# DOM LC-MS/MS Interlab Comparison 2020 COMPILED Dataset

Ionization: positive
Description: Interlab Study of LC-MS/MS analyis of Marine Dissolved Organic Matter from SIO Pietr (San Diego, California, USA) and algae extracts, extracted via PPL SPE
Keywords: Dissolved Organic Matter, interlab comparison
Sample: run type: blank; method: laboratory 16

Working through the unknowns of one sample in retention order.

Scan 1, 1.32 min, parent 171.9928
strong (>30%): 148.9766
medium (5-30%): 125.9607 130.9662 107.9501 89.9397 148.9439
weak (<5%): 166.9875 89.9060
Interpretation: Likely inorganic or metal-containing ion.

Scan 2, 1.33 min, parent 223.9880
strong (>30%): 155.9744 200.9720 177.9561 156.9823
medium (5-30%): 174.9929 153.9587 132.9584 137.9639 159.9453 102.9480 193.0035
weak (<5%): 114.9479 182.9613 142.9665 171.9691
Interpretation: Likely inorganic or metal-containing ion.

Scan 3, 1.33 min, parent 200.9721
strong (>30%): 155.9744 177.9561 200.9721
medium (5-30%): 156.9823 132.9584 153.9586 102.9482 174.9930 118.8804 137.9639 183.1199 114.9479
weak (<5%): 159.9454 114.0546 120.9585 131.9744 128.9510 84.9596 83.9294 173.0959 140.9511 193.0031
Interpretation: Likely inorganic or metal-containing ion.

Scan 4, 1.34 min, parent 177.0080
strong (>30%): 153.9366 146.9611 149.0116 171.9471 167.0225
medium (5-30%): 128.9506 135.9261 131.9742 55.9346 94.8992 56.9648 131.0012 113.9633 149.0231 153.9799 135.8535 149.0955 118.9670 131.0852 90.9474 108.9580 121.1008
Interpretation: Likely inorganic or metal-containing ion. A better scan would help confirm this.

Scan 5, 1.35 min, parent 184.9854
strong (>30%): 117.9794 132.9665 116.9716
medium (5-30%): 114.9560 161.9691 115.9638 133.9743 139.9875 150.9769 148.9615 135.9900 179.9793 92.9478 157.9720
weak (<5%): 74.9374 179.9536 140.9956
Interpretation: Likely inorganic or metal-containing ion.

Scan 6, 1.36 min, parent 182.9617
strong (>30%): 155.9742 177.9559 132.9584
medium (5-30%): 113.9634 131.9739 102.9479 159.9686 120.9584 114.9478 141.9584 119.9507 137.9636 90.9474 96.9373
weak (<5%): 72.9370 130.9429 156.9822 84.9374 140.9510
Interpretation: Likely inorganic or metal-containing ion.

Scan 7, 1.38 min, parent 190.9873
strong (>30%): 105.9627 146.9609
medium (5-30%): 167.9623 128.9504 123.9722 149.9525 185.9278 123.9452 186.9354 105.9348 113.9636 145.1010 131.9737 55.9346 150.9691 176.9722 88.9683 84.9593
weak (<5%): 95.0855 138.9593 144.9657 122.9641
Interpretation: Likely inorganic or metal-containing ion.

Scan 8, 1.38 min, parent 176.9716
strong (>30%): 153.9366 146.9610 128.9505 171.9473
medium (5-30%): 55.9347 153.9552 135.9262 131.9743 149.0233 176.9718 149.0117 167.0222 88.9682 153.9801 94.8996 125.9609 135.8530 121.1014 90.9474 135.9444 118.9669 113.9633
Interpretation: Likely inorganic or metal-containing ion.
